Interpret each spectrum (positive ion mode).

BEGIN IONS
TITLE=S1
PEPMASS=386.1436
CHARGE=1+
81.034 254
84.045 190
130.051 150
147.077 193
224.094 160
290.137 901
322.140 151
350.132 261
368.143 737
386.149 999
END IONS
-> Low-mass fragments fit 147.077 C5H11N2O3+, 130.051 C5H8NO3+, 84.045 C4H6NO+, 81.034 C5H5O+. Often a marker: 84.045 (glutamate or glutamine fragment); isomers are possible. It comes off at 277 s.

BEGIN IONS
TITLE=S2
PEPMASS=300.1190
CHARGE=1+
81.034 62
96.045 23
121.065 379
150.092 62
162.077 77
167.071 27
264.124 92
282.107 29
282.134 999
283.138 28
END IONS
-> Low-mass fragments fit 81.034 C5H5O+. It comes off at 277 s.

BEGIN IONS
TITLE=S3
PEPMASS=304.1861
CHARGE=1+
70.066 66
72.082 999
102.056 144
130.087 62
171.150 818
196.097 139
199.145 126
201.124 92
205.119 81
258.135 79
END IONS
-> Ion C13H26N3O5+, likely [M+H]+ of C13H25N3O5; structure open. It comes off at 277 s.
Annotated peaks: 70.066 C4H8N+ | 72.082 C4H10N+ | 102.056 C4H8NO2+ | 130.087 C6H12NO2+ | 171.150 C9H19N2O+ | 196.097 C10H14NO3+ | 199.145 C10H19N2O2+ | 201.124 C9H17N2O3+ | 205.119 C8H17N2O4+ (loss of C5H9NO) | 258.135 C12H20NO5+ (loss of CH6N2)

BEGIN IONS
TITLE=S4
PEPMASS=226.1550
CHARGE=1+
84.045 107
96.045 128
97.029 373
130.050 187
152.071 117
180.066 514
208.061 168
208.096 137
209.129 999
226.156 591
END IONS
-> Ion C11H20N3O2+, likely [M+H]+ of C11H19N3O2; structure open. This scan alone may not settle the call. It comes off at 272 s.
Structure candidates for C11H19N3O2 [M+H]+, most likely first: NCCCCC1NC(=O)C2CCCN2C1=O 0.36 | not listed 0.64
Annotated peaks: 84.045 C4H6NO+ | 96.045 C5H6NO+ | 97.029 C5H5O2+ | 152.071 C8H10NO2+ (loss of C3H10N2) | 209.129 C11H17N2O2+ (loss of NH3) | 226.156 precursor

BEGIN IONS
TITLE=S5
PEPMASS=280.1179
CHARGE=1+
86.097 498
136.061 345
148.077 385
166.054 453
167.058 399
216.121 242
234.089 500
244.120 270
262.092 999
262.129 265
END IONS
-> Ion formula probably C14H18NO5+. Possibly formed in the source. It comes off at 274 s.

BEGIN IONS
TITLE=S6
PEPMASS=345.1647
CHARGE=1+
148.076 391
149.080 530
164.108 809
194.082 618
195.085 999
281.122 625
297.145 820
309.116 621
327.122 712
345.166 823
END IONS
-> Low-mass fragments fit 164.108 C10H14NO+. It comes off at 273 s.

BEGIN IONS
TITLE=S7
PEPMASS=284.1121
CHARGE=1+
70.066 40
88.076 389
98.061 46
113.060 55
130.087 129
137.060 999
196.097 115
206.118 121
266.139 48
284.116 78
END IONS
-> [M+H]+ of C13H17NO6; a weak lead is COc1cc(CNC(COC(C)=O)C(=O)O)ccc1O or something close to it. It comes off at 273 s.
Structure candidates for C13H17NO6 [M+H]+, most likely first: COc1cc(CNC(COC(C)=O)C(=O)O)ccc1O 0.05 | O=C(O)CCC(NCCc1ccc(O)c(O)c1)C(=O)O (in silico) 0.05 | not listed 0.90
Annotated peaks: 70.066 C4H8N+ | 88.076 C4H10NO+ | 98.061 C5H8NO+ | 113.060 C6H9O2+ | 130.087 C6H12NO2+ | 137.060 C8H9O2+ | 196.097 C10H14NO3+ (loss of C3H4O3) | 206.118 C12H16NO2+ (loss of CH2O4) | 284.116 precursor

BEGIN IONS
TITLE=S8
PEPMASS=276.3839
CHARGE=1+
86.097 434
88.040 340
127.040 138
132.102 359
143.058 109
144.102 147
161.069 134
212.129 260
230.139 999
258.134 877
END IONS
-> No annotation. It comes off at 273 s.

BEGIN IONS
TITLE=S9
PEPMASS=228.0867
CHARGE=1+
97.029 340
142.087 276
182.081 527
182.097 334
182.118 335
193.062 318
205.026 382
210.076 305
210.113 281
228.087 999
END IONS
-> Ion formula probably C10H14NO5+. It comes off at 272 s.
Annotated peaks: 97.029 C5H5O2+ | 142.087 C7H12NO2+ (loss of C3H2O3) | 182.081 C9H12NO3+ (loss of CH2O2) | 210.076 C10H12NO4+ (loss of H2O) | 228.087 precursor

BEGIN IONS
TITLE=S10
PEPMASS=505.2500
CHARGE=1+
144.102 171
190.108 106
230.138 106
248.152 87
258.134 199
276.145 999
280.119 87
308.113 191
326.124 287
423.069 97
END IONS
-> Low-mass fragments fit 144.102 C7H14NO2+. It comes off at 276 s.

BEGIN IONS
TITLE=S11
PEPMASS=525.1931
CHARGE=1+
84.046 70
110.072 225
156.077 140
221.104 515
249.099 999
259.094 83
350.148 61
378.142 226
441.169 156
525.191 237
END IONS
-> Ion formula probably C21H29N6O10+. This scan alone may not settle the call. It comes off at 275 s.
Annotated peaks: 84.046 C4H6NO+ | 110.072 C5H8N3+ | 156.077 C6H10N3O2+ | 259.094 C10H15N2O6+ | 350.148 C15H20N5O5+ | 525.191 precursor

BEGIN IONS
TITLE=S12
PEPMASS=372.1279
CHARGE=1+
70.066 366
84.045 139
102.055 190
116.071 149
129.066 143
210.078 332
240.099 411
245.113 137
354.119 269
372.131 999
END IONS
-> Tentative formulas, best first: C15H19N5NaO5+, score 0.14. Precursor loses H2O to 354.119. Low-mass fragments fit 129.066 C5H9N2O2+, 116.071 C5H10NO2+, 102.055 C4H8NO2+, 84.045 C4H6NO+, 70.066 C4H8N+. Often a marker: 84.045 (glutamate or glutamine fragment), 70.066 (proline immonium); isomers are possible. It comes off at 275 s.

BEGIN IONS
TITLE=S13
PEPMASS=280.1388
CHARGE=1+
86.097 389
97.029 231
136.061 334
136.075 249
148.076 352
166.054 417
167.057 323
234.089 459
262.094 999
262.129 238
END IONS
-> Ion formula probably C11H22NO7+. It comes off at 271 s.

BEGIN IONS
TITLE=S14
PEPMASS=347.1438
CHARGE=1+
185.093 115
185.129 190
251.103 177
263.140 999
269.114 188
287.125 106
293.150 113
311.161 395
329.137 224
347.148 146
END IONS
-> Precursor loses C2H4O2 to 287.125, C6H10O5 to 185.093. It comes off at 272 s.

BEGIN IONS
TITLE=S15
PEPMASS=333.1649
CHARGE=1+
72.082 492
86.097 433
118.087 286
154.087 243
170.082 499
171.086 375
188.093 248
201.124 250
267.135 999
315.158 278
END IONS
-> Ion formula probably C14H25N2O7+. Another ion of the same compound would help confirm this. It comes off at 272 s.
Annotated peaks: 72.082 C4H10N+ | 86.097 C5H12N+ | 118.087 C5H12NO2+ | 154.087 C8H12NO2+ | 170.082 C8H12NO3+ | 188.093 C8H14NO4+ | 201.124 C9H17N2O3+ | 267.135 C13H19N2O4+ (loss of CH6O3) | 315.158 C14H23N2O6+ (loss of H2O)

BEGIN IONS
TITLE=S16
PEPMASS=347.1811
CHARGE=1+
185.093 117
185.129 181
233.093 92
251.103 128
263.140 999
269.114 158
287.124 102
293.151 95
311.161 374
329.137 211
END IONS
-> Tentative formulas, best first: C15H27N2O7+, score 0.58. If right, neutral C15H26N2O7, [M+H]+. Under C15H27N2O7+: peaks explained: 311.161 C15H23N2O5+, 293.151 C15H21N2O4+, 287.124 C12H19N2O6+, 269.114 C12H17N2O5+, 263.140 C14H19N2O3+, 251.103 C12H15N2O4+, 233.093 C12H13N2O3+, 185.129 C9H17N2O2+, 185.093 C8H13N2O3+. Precursor loses 2 H2O to 311.161, C6H10O5 to 185.129. It comes off at 276 s.

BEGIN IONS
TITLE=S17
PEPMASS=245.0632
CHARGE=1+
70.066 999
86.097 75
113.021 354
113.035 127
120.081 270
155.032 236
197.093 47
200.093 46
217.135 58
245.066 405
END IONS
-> Precursor loses C5H8O4 to 113.021. Low-mass fragments fit 113.035 C4H5N2O2+. It comes off at 277 s.

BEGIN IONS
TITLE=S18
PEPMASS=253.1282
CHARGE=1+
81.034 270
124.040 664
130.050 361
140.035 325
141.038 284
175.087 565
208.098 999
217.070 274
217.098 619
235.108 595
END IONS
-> Low-mass fragments fit 130.050 C5H8NO3+, 81.034 C5H5O+. It comes off at 274 s.

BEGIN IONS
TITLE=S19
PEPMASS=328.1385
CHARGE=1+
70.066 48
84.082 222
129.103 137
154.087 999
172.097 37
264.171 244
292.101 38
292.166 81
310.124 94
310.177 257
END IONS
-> Ion formula probably C15H22NO7+. Another ion of the same compound would help confirm this. It comes off at 275 s.
Annotated peaks: 70.066 C4H8N+ | 84.082 C5H10N+ | 154.087 C8H12NO2+

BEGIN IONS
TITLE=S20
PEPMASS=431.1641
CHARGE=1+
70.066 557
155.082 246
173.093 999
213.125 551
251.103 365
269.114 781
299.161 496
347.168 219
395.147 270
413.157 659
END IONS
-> Precursor loses C6H10O5 to 269.114. Low-mass fragments fit 173.093 C7H13N2O3+, 155.082 C7H11N2O2+, 70.066 C4H8N+. Often a marker: 70.066 (proline immonium); isomers are possible. It comes off at 277 s.

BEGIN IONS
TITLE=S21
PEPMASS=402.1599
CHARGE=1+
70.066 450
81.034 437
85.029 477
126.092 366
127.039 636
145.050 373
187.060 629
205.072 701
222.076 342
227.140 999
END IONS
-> Ion formula probably C14H28NO12+. It comes off at 272 s.
Annotated peaks: 81.034 C5H5O+ | 85.029 C4H5O2+ | 127.039 C6H7O3+ | 145.050 C6H9O4+ | 187.060 C8H11O5+ | 205.072 C8H13O6+ | 222.076 C11H12NO4+

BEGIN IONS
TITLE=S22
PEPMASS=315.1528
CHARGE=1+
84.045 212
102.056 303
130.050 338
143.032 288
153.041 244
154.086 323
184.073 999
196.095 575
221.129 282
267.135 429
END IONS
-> Low-mass fragments fit 130.050 C5H8NO3+, 102.056 C4H8NO2+, 84.045 C4H6NO+. Often a marker: 84.045 (glutamate or glutamine fragment); isomers are possible. It comes off at 273 s.

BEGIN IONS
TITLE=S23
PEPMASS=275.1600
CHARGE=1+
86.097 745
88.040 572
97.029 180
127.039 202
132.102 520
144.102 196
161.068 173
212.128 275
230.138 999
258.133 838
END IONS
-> Ion formula probably C12H23N2O5+. Another ion of the same compound would help confirm this. It comes off at 275 s.
Annotated peaks: 86.097 C5H12N+ | 88.040 C3H6NO2+ | 97.029 C5H5O2+ | 127.039 C6H7O3+ | 132.102 C6H14NO2+ | 144.102 C7H14NO2+

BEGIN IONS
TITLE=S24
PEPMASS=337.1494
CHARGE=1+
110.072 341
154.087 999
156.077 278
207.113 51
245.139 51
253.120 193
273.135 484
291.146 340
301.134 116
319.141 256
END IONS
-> Tentative formulas, best first: C15H21N4O5+, score 0.76. If right, neutral C15H20N4O5, [M+H]+. Under C15H21N4O5+: assigned ions: 319.141 C15H19N4O4+, 291.146 C14H19N4O3+, 273.135 C14H17N4O2+, 253.120 C12H17N2O4+, 156.077 C6H10N3O2+, 154.087 C8H12NO2+, 110.072 C5H8N3+. Precursor loses H2O to 319.141, CH2O2 to 291.146, CH2O2 + H2O to 273.135. It comes off at 272 s.

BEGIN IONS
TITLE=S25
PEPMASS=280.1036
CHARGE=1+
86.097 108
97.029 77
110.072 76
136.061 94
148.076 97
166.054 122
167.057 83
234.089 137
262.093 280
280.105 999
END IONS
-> Precursor loses H2O to 262.093. Low-mass fragments fit 110.072 C5H8N3+, 97.029 C5H5O2+, 86.097 C5H12N+. Often a marker: 110.072 (histidine immonium), 86.097 (leucine or isoleucine immonium); isomers are possible. It comes off at 273 s.

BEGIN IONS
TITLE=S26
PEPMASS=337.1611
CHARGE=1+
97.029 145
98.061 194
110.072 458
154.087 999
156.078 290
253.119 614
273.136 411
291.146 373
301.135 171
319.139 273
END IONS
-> Ion C13H25N2O8+, likely [M+H]+ of C13H24N2O8; structure open. It comes off at 277 s.
Annotated peaks: 97.029 C5H5O2+ | 98.061 C5H8NO+ | 154.087 C8H12NO2+ | 253.119 C12H17N2O4+ (loss of CH8O4)

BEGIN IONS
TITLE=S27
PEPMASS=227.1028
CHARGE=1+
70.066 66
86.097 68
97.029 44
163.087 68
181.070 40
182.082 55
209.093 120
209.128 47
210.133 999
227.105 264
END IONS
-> Ion formula probably C10H15N2O4+. Some main peaks are unassigned, so the spectrum may be mixed. It comes off at 276 s.

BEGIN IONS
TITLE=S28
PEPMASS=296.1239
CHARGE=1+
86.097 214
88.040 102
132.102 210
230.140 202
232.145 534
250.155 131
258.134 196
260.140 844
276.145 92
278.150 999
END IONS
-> Low-mass fragments fit 132.102 C6H14NO2+, 88.040 C3H6NO2+, 86.097 C5H12N+. Often a marker: 86.097 (leucine or isoleucine immonium); isomers are possible. It comes off at 274 s.

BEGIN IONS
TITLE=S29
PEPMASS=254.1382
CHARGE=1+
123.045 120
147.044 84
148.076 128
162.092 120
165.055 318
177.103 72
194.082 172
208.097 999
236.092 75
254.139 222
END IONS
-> Tentative formulas, best first: C13H20NO4+, score 0.61. Under C13H20NO4+: peaks explained: 208.097 C11H14NO3+, 194.082 C10H12NO3+, 165.055 C9H9O3+, 162.092 C10H12NO+, 148.076 C9H10NO+, 123.045 C7H7O2+. Precursor loses C2H6O to 208.097. It comes off at 273 s.

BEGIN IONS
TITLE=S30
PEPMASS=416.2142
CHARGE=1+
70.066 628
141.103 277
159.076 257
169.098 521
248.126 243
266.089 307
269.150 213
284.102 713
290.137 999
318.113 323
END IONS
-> Ion C17H30N5O7+, likely [M+H]+ of C17H29N5O7; structure open. It comes off at 272 s.
Annotated peaks: 70.066 C4H8N+ | 141.103 C7H13N2O+ | 159.076 C6H11N2O3+ | 169.098 C8H13N2O2+ | 248.126 C9H18N3O5+ | 284.102 C12H16N2O6+• | 290.137 C11H20N3O6+

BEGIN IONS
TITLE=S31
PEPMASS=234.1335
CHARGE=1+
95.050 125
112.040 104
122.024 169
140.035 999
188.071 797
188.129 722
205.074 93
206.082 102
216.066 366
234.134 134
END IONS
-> The ion is C10H20NO5+. Some main peaks are unassigned, so the spectrum may be mixed. It comes off at 271 s.

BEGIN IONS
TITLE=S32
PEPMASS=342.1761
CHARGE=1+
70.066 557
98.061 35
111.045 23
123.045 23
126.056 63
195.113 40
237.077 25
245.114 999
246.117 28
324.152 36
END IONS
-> Low-mass fragments fit 126.056 C6H8NO2+, 70.066 C4H8N+. Often a marker: 70.066 (proline immonium); isomers are possible. It comes off at 274 s.

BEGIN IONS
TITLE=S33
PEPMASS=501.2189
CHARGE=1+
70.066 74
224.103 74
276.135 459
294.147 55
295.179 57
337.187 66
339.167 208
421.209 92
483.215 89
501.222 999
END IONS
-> Tentative formulas, best first: C21H33N4O10+, score 0.18. Precursor loses C6H10O5 to 339.167. Low-mass fragments fit 70.066 C4H8N+. Often a marker: 70.066 (proline immonium); isomers are possible. It comes off at 274 s.

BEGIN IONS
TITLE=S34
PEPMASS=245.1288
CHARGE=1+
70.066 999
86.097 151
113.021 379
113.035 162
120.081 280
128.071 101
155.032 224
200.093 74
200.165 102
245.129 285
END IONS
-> [M+H]+ of C14H16N2O2; a weak lead is cyclo(L-Phe-D-Pro), O=C1NC(Cc2ccccc2)C(=O)N2CCCC12 or something close to it. It comes off at 275 s.
Structure candidates for C14H16N2O2 [M+H]+, most likely first: cyclo(L-Phe-D-Pro), O=C1NC(Cc2ccccc2)C(=O)N2CCCC12 0.56 | not listed 0.44
Annotated peaks: 70.066 C4H8N+ | 86.097 C5H12N+ | 113.035 C4H5N2O2+ | 120.081 C8H10N+ | 128.071 C6H10NO2+ | 245.129 precursor

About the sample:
Source given for the study: cereal vinegar sediment (food)
Acquired on: Q Exactive HF-X
Material: cereal vinegar sediment
Method: positive mode, HSS T3, Q Exactive HF-X
Extract: 80% methanol
Project: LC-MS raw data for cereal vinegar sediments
